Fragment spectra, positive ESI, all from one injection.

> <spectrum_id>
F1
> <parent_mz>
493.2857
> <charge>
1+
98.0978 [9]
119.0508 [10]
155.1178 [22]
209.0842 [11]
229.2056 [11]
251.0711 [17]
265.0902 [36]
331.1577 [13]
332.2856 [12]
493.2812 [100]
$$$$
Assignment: Fragments with one fitting formula: 98.0978 C6H12N+. Tentative formulas, best first: C25H41N4O4S+ (95% of fragment height). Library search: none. Observed at 184 s.

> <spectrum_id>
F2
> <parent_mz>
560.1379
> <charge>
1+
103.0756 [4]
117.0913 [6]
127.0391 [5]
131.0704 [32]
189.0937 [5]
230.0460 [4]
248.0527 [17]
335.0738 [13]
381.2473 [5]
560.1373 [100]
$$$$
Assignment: Ion C24H27NNaO13+, likely [M+Na]+ of C24H27NO13; structure open. Estimated probability 0.89. Observed at 173 s.
Assigned peaks: 560.1373 = precursor | 335.0738 = C14H16NaO8+ | 248.0527 = C10H11NNaO5+ | 230.0460 = C12H8NO4+ | 131.0704 = C6H11O3+ | 127.0391 = C6H7O3+ | 117.0913 = C6H13O2+ | 103.0756 = C5H11O2+

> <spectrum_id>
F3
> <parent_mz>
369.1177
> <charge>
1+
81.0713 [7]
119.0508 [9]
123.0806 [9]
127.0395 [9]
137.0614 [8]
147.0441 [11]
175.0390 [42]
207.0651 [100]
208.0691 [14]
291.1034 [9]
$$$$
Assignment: Precursor loses C6H10O5 to 207.0651. No confident formula. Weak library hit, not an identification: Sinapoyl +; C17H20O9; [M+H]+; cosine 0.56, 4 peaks. Observed at 184 s.

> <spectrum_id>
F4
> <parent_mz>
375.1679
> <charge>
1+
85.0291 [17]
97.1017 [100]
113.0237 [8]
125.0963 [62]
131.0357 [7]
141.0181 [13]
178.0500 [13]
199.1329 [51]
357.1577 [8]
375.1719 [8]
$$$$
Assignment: Fragments with one fitting formula: 113.0237 C5H5O3+, 97.1017 C7H13+, 85.0291 C4H5O2+. No confident formula. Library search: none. Observed at 176 s.

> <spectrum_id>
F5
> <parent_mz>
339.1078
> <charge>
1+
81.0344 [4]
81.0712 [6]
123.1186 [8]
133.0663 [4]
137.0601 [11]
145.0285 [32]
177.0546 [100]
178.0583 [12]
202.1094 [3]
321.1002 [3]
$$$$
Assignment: Tentatively HY-N2723, COc1cc(C=CC(=O)OCC2OC(O)C(O)C(O)C2O)ccc1O or a related isomer (C16H20O9, [M+H-H2O]+). Estimated probability 0.50. Observed at 191 s.
Ranked candidates for C16H20O9 [M+H-H2O]+: HY-N2723, COc1cc(C=CC(=O)OCC2OC(O)C(O)C(O)C2O)ccc1O, p=19% | Feruloyl Hexoside, COc1cc(C=CC(=O)OC2OC(CO)C(O)C(O)C2O)ccc1O, p=14% | something else, p=67%
Assigned peaks: 177.0546 = C10H9O3+ | 145.0285 = C9H5O2+ | 137.0601 = C8H9O2+ | 81.0712 = C6H9+

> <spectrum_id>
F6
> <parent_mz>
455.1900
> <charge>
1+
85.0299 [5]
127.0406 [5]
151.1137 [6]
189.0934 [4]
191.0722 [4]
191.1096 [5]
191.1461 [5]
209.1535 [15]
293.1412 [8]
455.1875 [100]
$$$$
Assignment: Best ion formula, uncertain: C20H32NaO10+. This ion alone may not settle the call. Observed at 173 s.

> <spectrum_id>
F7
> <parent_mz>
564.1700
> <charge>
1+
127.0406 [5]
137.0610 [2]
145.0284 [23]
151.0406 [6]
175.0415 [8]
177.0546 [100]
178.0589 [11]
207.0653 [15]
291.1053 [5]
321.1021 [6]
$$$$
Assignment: Best ion formula, uncertain: C26H30NO13+. This ion alone may not settle the call. Estimated probability 0.71. Observed at 188 s.
Assigned peaks: 321.1021 = C9H21O12+ | 207.0653 = C11H11O4+ | 177.0546 = C10H9O3+ | 151.0406 = C8H7O3+ | 145.0284 = C9H5O2+

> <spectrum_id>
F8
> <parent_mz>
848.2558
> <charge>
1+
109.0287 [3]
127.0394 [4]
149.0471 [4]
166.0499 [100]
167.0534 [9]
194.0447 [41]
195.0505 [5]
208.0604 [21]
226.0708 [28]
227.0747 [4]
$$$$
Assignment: Ion C34H46N3O22+, likely [2M+NH4]+ of C17H21NO11; structure open. This ion alone may not settle the call. Estimated probability 0.86. Observed at 170 s.
Assigned peaks: 226.0708 = C10H12NO5+ | 208.0604 = C10H10NO4+ | 194.0447 = C9H8NO4+ | 166.0499 = C8H8NO3+ | 127.0394 = C6H7O3+

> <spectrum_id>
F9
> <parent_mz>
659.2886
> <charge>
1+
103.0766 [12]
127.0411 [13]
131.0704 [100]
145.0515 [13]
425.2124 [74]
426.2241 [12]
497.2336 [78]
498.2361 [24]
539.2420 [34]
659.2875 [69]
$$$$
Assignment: Fragments with one fitting formula: 103.0766 C5H11O2+. No confident formula. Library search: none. Observed at 192 s.

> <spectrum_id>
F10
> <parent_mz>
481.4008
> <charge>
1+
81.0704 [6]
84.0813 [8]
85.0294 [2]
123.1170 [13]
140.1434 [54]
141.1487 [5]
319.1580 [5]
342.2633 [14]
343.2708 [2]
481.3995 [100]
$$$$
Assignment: Likely Bis(2,2,6,6-tetramethyl-4-piperidyl)sebacate, CC1(C)CC(OC(=O)CCCCCCCCC(=O)OC2CC(C)(C)NC(C)(C)C2)CC(C)(C)N1 (C28H52N2O4, [M+H]+). Estimated probability 0.79. Observed at 190 s.
Ranked candidates for C28H52N2O4 [M+H]+: Bis(2,2,6,6-tetramethyl-4-piperidyl)sebacate, CC1(C)CC(OC(=O)CCCCCCCCC(=O)OC2CC(C)(C)NC(C)(C)C2)CC(C)(C)N1, p=79% | something else, p=21%
Assigned peaks: 481.3995 = precursor | 342.2633 = C19H36NO4+ (*OC(=O)CCCCCCCCC(=O)OC1CC(C)(C)NC(C)(C)C1) | 140.1434 = C9H18N+ (*C1CC(C)(C)NC(C)(C)C1) | 123.1170 = C9H15+ | 84.0813 = C5H10N+ tetrahydropyridinium (piperidine type) | 81.0704 = C6H9+

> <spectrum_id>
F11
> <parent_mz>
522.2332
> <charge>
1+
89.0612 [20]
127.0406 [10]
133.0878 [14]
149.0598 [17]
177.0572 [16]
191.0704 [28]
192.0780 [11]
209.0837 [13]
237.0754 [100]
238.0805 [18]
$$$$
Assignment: Ion C26H36NO10+, likely [M+NH4]+ of C26H32O10; structure open. A better scan would help confirm this. Estimated probability 0.78. Observed at 196 s.
Assigned peaks: 237.0754 = C12H13O5+ | 209.0837 = C14H11NO+• | 192.0780 = C11H12O3+• | 191.0704 = C11H11O3+ | 177.0572 = C13H7N+• | 149.0598 = C9H9O2+

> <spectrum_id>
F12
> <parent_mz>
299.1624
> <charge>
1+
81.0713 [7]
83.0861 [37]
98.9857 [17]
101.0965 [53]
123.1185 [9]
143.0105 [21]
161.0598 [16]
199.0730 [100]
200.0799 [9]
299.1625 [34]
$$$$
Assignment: Likely Bis(2-butoxyethyl) hydrogen phosphate, CCCCOCCOP(=O)(O)OCCOCCCC (C12H27O6P, [M+H]+). Class: Organic phosphoric acids and derivatives. Estimated probability 0.76. Observed at 196 s.
Ranked candidates for C12H27O6P [M+H]+: Bis(2-butoxyethyl) hydrogen phosphate, CCCCOCCOP(=O)(O)OCCOCCCC, p=76% | something else, p=24%
Assigned peaks: 299.1625 = precursor | 199.0730 = C6H16O5P+ (*OP(=O)(O)OCCOCCCC) | 143.0105 = C2H8O5P+ | 101.0965 = C6H13O+ (*CCOCCCC) | 83.0861 = C6H11+

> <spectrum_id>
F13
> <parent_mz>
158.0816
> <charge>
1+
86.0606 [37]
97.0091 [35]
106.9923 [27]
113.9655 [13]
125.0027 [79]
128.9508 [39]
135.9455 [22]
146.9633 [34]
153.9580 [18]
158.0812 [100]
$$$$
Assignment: The ion is C7H12NO3+. This ion alone may not settle the call. Much of the strong signal is not assigned to this ion. Observed at 194 s.

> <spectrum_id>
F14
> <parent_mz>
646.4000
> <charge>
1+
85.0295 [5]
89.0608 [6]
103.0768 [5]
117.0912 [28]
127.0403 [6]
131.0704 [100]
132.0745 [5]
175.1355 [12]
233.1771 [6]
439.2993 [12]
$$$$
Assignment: Fragments with one fitting formula: 127.0403 C6H7O3+, 89.0608 C4H9O2+, 85.0295 C4H5O2+. No confident formula. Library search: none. Observed at 188 s.

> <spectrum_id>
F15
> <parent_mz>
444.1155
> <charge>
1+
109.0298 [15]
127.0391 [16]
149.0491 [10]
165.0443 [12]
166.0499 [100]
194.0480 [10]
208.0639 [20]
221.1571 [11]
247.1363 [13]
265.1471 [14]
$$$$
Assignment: Best ion formula, uncertain: C18H22NO12+. Estimated probability 0.51. Observed at 189 s.
Assigned peaks: 166.0499 = C8H8NO3+ | 127.0391 = C6H7O3+ | 109.0298 = C6H5O2+

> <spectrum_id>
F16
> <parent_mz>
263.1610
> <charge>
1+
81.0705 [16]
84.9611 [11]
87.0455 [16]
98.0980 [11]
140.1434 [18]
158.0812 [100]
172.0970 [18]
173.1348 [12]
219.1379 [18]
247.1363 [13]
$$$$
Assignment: Best ion formula, uncertain: C11H23N2O5+. A better scan would help confirm this. Estimated probability 0.75. Observed at 183 s.
Assigned peaks: 172.0970 = C8H14NO3+ loss of C3H9NO2 | 158.0812 = C7H12NO3+ | 140.1434 = C9H18N+ | 81.0705 = C6H9+

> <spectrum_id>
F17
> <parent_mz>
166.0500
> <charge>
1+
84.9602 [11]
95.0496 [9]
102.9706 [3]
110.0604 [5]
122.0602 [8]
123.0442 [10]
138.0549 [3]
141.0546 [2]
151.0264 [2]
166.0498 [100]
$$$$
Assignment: The ion is C8H8NO3+. Possibly formed in the source. Estimated probability 1.00. Observed at 170 s.
Assigned peaks: 166.0498 = precursor | 151.0264 = C7H5NO3+• | 138.0549 = C7H8NO2+ loss of CO | 123.0442 = C7H7O2+ loss of HNCO | 122.0602 = C7H8NO+ loss of CO2 | 110.0604 = C6H8NO+ loss of C2O2 | 95.0496 = C6H7O+ loss of C2HNO2

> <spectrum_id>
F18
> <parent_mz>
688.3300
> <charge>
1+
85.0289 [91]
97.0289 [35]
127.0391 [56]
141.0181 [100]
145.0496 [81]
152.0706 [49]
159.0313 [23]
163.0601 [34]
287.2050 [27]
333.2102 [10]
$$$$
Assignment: Fragments with one fitting formula: 85.0289 C4H5O2+. No confident formula. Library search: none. Observed at 185 s.

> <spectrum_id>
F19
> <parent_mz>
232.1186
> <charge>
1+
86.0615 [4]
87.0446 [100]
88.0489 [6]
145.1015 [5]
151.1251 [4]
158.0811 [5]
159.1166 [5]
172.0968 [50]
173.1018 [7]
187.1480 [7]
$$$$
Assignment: Ion C10H18NO5+, likely [M+H]+ of C10H17NO5; structure open. A better scan would help confirm this. Estimated probability 0.74. Observed at 184 s.
Ranked candidates for C10H17NO5 [M+H]+: 2-[acetyl(2-acetyloxyethyl)amino]ethyl acetate, CC(=O)OCCN(CCOC(C)=O)C(C)=O, p=11% | something else, p=89%
Assigned peaks: 172.0968 = C8H14NO3+ loss of C2H4O2 | 158.0811 = C7H12NO3+ loss of C3H6O2 | 87.0446 = C4H7O2+

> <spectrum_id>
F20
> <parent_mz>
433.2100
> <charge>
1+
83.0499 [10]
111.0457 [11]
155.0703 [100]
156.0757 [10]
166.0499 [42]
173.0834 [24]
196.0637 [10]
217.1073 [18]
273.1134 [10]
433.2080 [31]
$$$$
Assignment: Ion C20H33O10+, likely [M+H]+ of C20H32O10; structure open. A better scan would help confirm this. Estimated probability 0.70. Observed at 187 s.
Ranked candidates for C20H32O10 [M+H]+: 1,4,7,14,17,20-hexaoxacyclohexacosane-8,13,21,26-tetrone, O=C1CCCCC(=O)OCCOCCOC(=O)CCCCC(=O)OCCOCCO1, p=21% | something else, p=79%
Assigned peaks: 433.2080 = precursor | 217.1073 = C10H17O5+ | 155.0703 = C8H11O3+ | 83.0499 = C5H7O+

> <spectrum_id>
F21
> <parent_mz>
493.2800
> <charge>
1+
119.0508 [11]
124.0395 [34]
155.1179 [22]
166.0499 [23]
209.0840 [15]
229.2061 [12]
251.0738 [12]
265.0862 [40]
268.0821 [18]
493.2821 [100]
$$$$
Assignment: Tentatively O=C1C2c3cc(ccc3OC2c2ccc(O)cc2)C2CC(O)=NCCCN1CCCCNCCCN2 or a related isomer (C28H36N4O4, [M+H]+). A better scan would help confirm this. Estimated probability 0.50. Observed at 178 s.
Ranked candidates for C28H36N4O4 [M+H]+: O=C1C2c3cc(ccc3OC2c2ccc(O)cc2)C2CC(O)=NCCCN1CCCCNCCCN2, p=28% | O=C1CC2NCCCNCCCCN(CCCN1)C(=O)C=Cc1ccc(O)c(c1)Oc1ccc2cc1, p=10% | O=C1CC2NCCCNCCCCN(CCCN1)C(=O)C1c3c(cccc32)OC1c1ccc(O)cc1, p=9% | O=C1CC2NCCCCNCCCN(CCCN1)C(=O)C1c3cc2ccc3OC1c1ccc(O)cc1, p=5% | something else, p=48%
Assigned peaks: 493.2821 = precursor | 265.0862 = C17H13O3+ | 166.0499 = C8H8NO3+ | 155.1179 = C8H15N2O+ | 124.0395 = C6H6NO2+

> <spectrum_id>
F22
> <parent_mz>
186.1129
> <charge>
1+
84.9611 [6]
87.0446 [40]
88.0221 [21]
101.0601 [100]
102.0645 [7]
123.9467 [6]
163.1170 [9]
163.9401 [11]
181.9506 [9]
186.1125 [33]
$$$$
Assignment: Best ion formula, uncertain: C9H16NO3+. Estimated probability 0.78. Observed at 178 s.
Assigned peaks: 186.1125 = precursor | 101.0601 = C5H9O2+ loss of C4H7NO | 87.0446 = C4H7O2+ loss of C5H9NO

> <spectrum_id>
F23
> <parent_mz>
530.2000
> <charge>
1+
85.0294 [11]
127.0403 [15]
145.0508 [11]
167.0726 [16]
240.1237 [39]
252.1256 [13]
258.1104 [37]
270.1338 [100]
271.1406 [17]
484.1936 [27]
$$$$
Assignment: Best ion formula, uncertain: C25H33NNaO10+. This ion alone may not settle the call. Estimated probability 0.74. Observed at 179 s.
Assigned peaks: 484.1936 = C24H31NNaO8+ loss of CH2O2 | 271.1406 = C10H23O8+ | 258.1104 = C13H17NNaO3+ | 252.1256 = C13H18NO4+ | 240.1237 = C12H18NO4+ | 167.0726 = C12H9N+• | 145.0508 = C6H9O4+ | 127.0403 = C6H7O3+ | 85.0294 = C4H5O2+

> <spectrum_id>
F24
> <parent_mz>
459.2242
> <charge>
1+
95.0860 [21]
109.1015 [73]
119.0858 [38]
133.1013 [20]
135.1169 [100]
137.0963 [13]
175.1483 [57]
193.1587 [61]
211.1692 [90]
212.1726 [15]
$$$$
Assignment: Tentatively CC1=CC(=O)CC(C)(C)C1CCC(C)OC1OC(COC(=O)CC(=O)O)C(O)C(O)C1O or a related isomer (C22H34O10, [M+H]+). Estimated probability 0.69. Observed at 180 s.
Ranked candidates for C22H34O10 [M+H]+: CC1=CC(=O)CC(C)(C)C1CCC(C)OC1OC(COC(=O)CC(=O)O)C(O)C(O)C1O, p=69% | something else, p=31%
Assigned peaks: 211.1692 = C13H23O2+ | 193.1587 = C13H21O+ | 175.1483 = C13H19+ | 137.0963 = C9H13O+ | 135.1169 = C10H15+ | 133.1013 = C10H13+ | 119.0858 = C9H11+ | 109.1015 = C8H13+ | 95.0860 = C7H11+

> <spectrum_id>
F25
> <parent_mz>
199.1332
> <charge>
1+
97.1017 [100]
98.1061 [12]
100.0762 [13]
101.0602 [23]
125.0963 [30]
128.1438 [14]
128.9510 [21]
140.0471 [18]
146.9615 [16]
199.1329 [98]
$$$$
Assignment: Best ion formula, uncertain: C11H19O3+. Estimated probability 0.73. Observed at 177 s.
Assigned peaks: 199.1329 = precursor | 125.0963 = C8H13O+ loss of C3H6O2 | 101.0602 = C5H9O2+ loss of C6H10O | 97.1017 = C7H13+

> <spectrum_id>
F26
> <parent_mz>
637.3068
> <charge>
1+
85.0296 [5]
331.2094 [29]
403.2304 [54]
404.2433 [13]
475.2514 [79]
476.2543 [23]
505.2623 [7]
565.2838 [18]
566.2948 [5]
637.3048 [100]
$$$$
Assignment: Fragments with one fitting formula: 85.0296 C4H5O2+. No confident formula. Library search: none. Observed at 194 s.

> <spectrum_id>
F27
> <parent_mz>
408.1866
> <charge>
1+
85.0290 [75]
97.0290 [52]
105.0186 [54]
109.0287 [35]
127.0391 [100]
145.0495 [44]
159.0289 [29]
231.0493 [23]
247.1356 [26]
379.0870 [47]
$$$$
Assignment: Ion C17H30NO10+, likely [M+NH4]+ of C17H26O10; structure open. A better scan would help confirm this. Estimated probability 0.80. Observed at 193 s.
Assigned peaks: 231.0493 = C9H11O7+ | 159.0289 = C6H7O5+ | 145.0495 = C6H9O4+ | 127.0391 = C6H7O3+ | 109.0287 = C6H5O2+ | 105.0186 = C3H5O4+ | 97.0290 = C5H5O2+ | 85.0290 = C4H5O2+

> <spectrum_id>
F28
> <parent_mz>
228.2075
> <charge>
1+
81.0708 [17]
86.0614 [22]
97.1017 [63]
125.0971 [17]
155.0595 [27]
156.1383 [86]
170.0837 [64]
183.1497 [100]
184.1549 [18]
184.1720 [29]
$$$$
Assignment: Best ion formula, uncertain: C12H26N3O+. A better scan would help confirm this. Estimated probability 0.83. Observed at 176 s.
Assigned peaks: 183.1497 = C10H19N2O+ loss of C2H7N | 156.1383 = C9H18NO+ loss of C3H8N2 | 125.0971 = C8H13O+ | 97.1017 = C7H13+ | 81.0708 = C6H9+

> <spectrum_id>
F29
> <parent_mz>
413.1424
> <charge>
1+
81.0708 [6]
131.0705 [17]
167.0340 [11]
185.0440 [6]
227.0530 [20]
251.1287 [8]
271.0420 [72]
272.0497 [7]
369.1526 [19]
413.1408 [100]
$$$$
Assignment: Best ion formula, uncertain: C17H26NaO10+. A better scan would help confirm this. Estimated probability 0.76. Observed at 194 s.
Assigned peaks: 413.1408 = precursor | 369.1526 = C16H26NaO8+ loss of CO2 | 271.0420 = C9H12NaO8+ | 251.1287 = C14H19O4+ | 227.0530 = C8H12NaO6+ | 185.0440 = C8H9O5+ | 167.0340 = C8H7O4+ | 131.0705 = C6H11O3+ | 81.0708 = C6H9+

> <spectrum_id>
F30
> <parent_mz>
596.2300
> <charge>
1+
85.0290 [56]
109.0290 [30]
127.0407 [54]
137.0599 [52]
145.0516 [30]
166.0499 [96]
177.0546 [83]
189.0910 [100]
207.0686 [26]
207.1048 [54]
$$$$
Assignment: Best ion formula, uncertain: C28H38NO13+. A better scan would help confirm this. Estimated probability 0.66. Observed at 174 s.
Assigned peaks: 207.1048 = C15H13N+• | 207.0686 = C14H9NO+• | 189.0910 = C12H13O2+ | 177.0546 = C10H9O3+ | 166.0499 = C8H8NO3+ | 137.0599 = C8H9O2+ | 109.0290 = C6H5O2+ | 85.0290 = C4H5O2+

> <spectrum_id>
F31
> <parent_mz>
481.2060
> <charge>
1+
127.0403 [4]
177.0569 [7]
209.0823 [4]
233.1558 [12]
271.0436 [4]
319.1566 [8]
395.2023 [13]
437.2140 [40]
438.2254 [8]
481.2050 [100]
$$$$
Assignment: Best ion formula, uncertain: C22H34NaO10+. A better scan would help confirm this. Estimated probability 0.71. Observed at 182 s.
Assigned peaks: 481.2050 = precursor | 437.2140 = C21H34NaO8+ loss of CO2 | 319.1566 = C18H23O5+ | 271.0436 = C9H12NaO8+ | 233.1558 = C15H21O2+ | 209.0823 = C11H13O4+ | 127.0403 = C6H7O3+

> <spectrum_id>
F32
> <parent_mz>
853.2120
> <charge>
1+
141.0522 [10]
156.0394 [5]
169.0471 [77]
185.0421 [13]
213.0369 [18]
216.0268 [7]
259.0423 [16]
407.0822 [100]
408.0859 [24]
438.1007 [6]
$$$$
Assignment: Ion C34H42N2NaO22+, likely [2M+Na]+ of C17H21NO11; structure open. This ion alone may not settle the call. Estimated probability 0.87. Observed at 171 s.
Assigned peaks: 216.0268 = C9H7NNaO4+ | 141.0522 = C5H10NaO3+

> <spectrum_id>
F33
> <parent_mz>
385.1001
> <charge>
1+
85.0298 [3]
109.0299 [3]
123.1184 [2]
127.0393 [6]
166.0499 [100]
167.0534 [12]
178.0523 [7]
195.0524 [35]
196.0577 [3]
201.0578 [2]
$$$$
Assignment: Tentative formulas, best first: C15H21N4O4S2+ (92% of fragment height). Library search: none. Observed at 171 s.

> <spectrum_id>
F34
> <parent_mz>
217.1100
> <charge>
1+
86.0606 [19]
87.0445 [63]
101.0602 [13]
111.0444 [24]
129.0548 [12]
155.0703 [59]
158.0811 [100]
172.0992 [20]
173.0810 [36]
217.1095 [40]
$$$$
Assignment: Fragments with one fitting formula: 86.0606 C4H8NO+. No confident formula. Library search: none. Observed at 183 s.

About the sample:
Species: Zea mays
Mass spectrometer: Q-Exactive
This injection: method: Q-Exactive LC-MS/MS; health: infected
Study: 3D-Maize I
